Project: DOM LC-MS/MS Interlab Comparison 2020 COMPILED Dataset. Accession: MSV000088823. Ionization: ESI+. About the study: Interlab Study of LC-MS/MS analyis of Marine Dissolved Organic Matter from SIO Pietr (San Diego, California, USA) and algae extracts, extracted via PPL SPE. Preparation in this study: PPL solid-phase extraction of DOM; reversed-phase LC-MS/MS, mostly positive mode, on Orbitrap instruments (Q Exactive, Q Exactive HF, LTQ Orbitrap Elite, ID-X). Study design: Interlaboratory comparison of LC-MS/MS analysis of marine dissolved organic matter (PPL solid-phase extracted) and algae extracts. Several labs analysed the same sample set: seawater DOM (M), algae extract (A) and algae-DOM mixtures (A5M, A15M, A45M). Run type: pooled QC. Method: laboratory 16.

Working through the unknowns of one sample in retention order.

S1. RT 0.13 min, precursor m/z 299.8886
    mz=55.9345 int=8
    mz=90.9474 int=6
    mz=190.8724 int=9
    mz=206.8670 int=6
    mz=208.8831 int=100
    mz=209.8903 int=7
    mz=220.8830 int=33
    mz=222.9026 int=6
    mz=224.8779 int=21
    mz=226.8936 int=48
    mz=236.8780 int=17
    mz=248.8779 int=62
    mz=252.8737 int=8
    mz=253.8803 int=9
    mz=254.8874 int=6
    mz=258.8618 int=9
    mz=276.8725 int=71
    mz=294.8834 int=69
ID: Likely inorganic or metal-containing ion.

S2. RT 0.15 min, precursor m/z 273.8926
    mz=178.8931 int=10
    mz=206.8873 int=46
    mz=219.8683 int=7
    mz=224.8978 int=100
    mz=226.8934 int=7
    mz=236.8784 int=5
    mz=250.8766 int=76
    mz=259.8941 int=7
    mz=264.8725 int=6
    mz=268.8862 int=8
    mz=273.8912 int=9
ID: Likely inorganic or metal-containing ion.

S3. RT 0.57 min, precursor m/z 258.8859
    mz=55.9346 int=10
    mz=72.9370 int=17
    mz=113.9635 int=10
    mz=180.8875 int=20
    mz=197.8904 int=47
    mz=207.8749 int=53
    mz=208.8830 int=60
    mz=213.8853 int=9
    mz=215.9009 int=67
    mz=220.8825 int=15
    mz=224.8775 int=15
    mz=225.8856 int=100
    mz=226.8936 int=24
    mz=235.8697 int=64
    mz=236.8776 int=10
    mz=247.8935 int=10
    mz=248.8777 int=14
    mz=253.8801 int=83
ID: Likely inorganic or metal-containing ion.

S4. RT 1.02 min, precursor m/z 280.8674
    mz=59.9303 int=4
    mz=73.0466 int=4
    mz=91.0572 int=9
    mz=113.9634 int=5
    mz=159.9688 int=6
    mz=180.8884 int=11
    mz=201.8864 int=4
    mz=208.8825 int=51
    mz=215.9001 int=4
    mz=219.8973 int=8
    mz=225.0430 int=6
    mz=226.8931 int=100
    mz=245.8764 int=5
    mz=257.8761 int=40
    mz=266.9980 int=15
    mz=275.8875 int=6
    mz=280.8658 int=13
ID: Likely inorganic or metal-containing ion.

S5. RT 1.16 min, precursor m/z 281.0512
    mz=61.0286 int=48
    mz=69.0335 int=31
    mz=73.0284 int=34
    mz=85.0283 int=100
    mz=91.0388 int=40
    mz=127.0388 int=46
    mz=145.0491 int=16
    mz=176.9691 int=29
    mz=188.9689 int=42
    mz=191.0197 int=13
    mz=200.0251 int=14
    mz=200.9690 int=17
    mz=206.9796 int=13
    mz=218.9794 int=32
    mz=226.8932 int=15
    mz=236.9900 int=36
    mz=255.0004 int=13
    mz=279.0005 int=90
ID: No annotation.

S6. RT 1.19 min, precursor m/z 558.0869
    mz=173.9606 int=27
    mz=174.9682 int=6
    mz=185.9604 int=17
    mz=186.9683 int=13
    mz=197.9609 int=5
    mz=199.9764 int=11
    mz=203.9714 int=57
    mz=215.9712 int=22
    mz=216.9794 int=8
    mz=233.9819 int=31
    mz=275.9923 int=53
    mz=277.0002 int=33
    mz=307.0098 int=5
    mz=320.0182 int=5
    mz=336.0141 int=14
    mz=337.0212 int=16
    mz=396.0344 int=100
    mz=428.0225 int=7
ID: Mass differences fit C6H10O5 to 396.0344, C12H20O10 to 233.9819.

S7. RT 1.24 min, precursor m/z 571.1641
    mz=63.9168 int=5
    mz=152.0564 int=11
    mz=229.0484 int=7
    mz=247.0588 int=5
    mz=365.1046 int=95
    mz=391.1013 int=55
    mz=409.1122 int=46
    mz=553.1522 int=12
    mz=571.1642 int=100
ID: Mass differences fit H2O to 553.1522, C6H10O5 to 409.1122, C6H12O6 to 391.1013.

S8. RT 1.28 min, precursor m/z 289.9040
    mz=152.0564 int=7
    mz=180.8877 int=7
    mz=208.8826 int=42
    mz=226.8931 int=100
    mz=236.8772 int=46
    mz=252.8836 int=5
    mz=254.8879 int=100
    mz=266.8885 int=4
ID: Likely inorganic or metal-containing ion.
